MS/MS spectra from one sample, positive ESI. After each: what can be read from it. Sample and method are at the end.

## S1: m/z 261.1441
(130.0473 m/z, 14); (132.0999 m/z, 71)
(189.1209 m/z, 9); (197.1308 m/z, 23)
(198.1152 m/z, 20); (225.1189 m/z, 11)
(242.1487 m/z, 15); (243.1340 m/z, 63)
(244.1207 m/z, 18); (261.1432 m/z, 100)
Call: C11H21N2O5+; most likely C11H20N2O5 as [M+H]+. No structure assigned. Elutes at 47 s.

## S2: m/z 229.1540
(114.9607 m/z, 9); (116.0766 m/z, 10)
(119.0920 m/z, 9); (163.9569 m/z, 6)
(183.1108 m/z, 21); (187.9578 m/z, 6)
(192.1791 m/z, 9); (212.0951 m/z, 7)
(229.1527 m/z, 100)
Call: The ion is C11H21N2O3+. This scan alone may not settle the call. Elutes at 47 s.

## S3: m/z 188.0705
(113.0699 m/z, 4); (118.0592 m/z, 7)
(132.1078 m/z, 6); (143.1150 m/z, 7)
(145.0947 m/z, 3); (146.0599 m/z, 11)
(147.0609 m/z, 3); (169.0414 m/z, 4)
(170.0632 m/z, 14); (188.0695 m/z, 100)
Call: The ion is C11H10NO2+. Elutes at 48 s.

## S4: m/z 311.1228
(131.0591 m/z, 13) = C8H7N2+ loss of C6H12O6; (137.0844 m/z, 18)
(165.0539 m/z, 58) = C9H9O3+ loss of C5H10N2O3; (166.0611 m/z, 31)
(182.0827 m/z, 69); (183.0788 m/z, 13) = C13H11O+ loss of CH8N2O5
(203.0544 m/z, 15) = C8H11O6+ loss of C6H8N2; (209.1955 m/z, 15)
(309.2469 m/z, 15); (311.1212 m/z, 100) = C14H19N2O6+ (precursor)
Call: C14H19N2O6+; most likely C14H18N2O6 as [M+H]+. No structure assigned. Class: Carboxylic acids and derivatives. Elutes at 48 s.
Chance of each structure for C14H18N2O6 [M+H]+: Glutamyltyrosine, NC(CCC(=O)NC(Cc1ccc(O)cc1)C(=O)O)C(=O)O 0.31; alpha-Glutamyl-Tyrosine, NC(CCC(=O)O)C(=O)NC(Cc1ccc(O)cc1)C(=O)O 0.11; something else 0.58

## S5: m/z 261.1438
(130.0518 m/z, 23); (132.1007 m/z, 17) = C6H14NO2+ loss of C5H7NO3
(196.1454 m/z, 8); (198.1131 m/z, 36) = C10H16NO3+ loss of CH5NO2
(199.1116 m/z, 9); (224.0529 m/z, 10)
(242.1535 m/z, 19); (243.1344 m/z, 78) = C11H19N2O4+ loss of H2O
(244.1223 m/z, 33); (261.1459 m/z, 100) = C11H21N2O5+ (precursor)
Call: Best ion formula, uncertain: C11H21N2O5+. Elutes at 49 s.
Chance of each structure for C11H20N2O5 [M+H]+: gamma-Glutamylleucine, CC(C)CC(NC(=O)CCC(N)C(=O)O)C(=O)O 0.17; gamma-Glu-Ile, CCC(C)C(NC(=O)CCC(N)C(=O)O)C(=O)O 0.09; 6-[[(4S)-4-amino-4-carboxybutanoyl]amino]hexanoic acid, NC(CCC(=O)NCCCCCC(=O)O)C(=O)O 0.08; 2-[[(4S)-4-amino-4-carboxybutanoyl]amino]hexanoic acid, CCCCC(NC(=O)CCC(N)C(=O)O)C(=O)O 0.04; something else 0.62

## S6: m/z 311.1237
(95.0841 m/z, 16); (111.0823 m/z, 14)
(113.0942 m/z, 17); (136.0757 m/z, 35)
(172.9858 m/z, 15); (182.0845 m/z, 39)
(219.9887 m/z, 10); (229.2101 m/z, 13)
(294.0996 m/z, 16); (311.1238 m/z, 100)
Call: Tentatively Glutamyltyrosine, NC(CCC(=O)NC(Cc1ccc(O)cc1)C(=O)O)C(=O)O (C14H18N2O6, [M+H]+). Elutes at 49 s.

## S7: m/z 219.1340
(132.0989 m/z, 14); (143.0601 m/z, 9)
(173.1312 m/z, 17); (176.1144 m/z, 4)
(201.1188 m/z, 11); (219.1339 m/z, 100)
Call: The ion is C9H19N2O4+. Elutes at 50 s.

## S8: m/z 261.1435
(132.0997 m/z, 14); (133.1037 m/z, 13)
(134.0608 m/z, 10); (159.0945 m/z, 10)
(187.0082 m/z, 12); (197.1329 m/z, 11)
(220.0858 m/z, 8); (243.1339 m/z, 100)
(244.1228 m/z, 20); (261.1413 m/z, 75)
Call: Neutral losses: H2O to 243.1339, C5H7NO3 to 132.0997. Candidate ion formulas, none certain: C11H21N2O5+ (30% of fragment height). The first would be C11H20N2O5 as [M+H]+. Assuming C11H21N2O5+: main product ions: 243.1339 C11H19N2O4+, 134.0608 C8H8NO+. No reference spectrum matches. Elutes at 51 s.

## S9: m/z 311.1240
(97.0991 m/z, 15); (147.0537 m/z, 16) = C8H7N2O+ loss of C6H12O5
(163.0055 m/z, 16); (165.0552 m/z, 46) = C9H9O3+ loss of C5H10N2O3
(182.0823 m/z, 72) = C9H12NO3+ loss of C5H7NO3; (183.0888 m/z, 17)
(202.0891 m/z, 18); (248.0989 m/z, 14)
(272.2643 m/z, 14); (311.1225 m/z, 100) = C14H19N2O6+ (precursor)
Call: Tentatively Glutamyltyrosine, NC(CCC(=O)NC(Cc1ccc(O)cc1)C(=O)O)C(=O)O (C14H18N2O6, [M+H]+). Class: Carboxylic acids and derivatives. Elutes at 51 s.
Chance of each structure for C14H18N2O6 [M+H]+: Glutamyltyrosine, NC(CCC(=O)NC(Cc1ccc(O)cc1)C(=O)O)C(=O)O 0.54; alpha-Glutamyl-Tyrosine, NC(CCC(=O)O)C(=O)NC(Cc1ccc(O)cc1)C(=O)O 0.11; something else 0.35

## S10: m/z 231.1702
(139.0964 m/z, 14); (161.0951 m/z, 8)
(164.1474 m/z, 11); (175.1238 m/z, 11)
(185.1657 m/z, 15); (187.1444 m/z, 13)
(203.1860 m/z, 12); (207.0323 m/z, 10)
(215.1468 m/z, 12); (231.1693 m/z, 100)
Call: Best ion formula, uncertain: C11H23N2O3+. This scan alone may not settle the call. Elutes at 58 s.

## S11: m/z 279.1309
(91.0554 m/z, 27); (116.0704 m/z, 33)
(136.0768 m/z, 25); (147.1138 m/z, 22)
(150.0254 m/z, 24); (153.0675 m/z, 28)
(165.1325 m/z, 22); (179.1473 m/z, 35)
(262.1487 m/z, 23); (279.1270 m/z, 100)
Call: Fragments with one fitting formula: 116.0704 C5H10NO2+, 91.0554 C7H7+. Commonly read as 91.0554 (benzyl or tropylium), though other structures fit. No confident formula. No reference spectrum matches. Elutes at 58 s.

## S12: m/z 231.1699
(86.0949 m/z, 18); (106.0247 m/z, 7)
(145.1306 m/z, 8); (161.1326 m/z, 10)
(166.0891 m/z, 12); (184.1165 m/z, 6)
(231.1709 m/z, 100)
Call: Best ion formula, uncertain: C11H23N2O3+. This scan alone may not settle the call. Elutes at 61 s.

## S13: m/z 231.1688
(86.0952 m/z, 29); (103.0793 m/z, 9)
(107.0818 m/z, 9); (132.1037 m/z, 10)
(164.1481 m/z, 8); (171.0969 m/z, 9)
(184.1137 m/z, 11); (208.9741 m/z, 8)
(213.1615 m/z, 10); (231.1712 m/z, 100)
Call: The ion is C11H23N2O3+. This scan alone may not settle the call. Elutes at 62 s.

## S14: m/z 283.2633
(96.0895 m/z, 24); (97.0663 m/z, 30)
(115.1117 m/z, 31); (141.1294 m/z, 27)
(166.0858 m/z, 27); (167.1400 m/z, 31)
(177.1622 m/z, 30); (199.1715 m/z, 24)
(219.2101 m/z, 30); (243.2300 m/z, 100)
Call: C18H35O2+; most likely C18H34O2 as [M+H]+. No structure assigned. Elutes at 63 s.

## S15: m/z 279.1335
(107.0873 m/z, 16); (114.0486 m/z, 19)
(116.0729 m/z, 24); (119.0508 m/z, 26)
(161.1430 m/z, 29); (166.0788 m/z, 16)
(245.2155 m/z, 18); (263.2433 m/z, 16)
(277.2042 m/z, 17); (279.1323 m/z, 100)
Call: Best ion formula, uncertain: C14H19N2O4+. This scan alone may not settle the call. Much of the strong signal is not assigned to this ion. Elutes at 65 s.

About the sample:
Organism or sample type: Homo sapiens
Instrument: maXis
Preparation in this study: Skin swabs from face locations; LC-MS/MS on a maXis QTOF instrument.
Sample: treatment: Colgate facial cleanser; time: day 14, 88 hours after use; material: facial skin swab
Data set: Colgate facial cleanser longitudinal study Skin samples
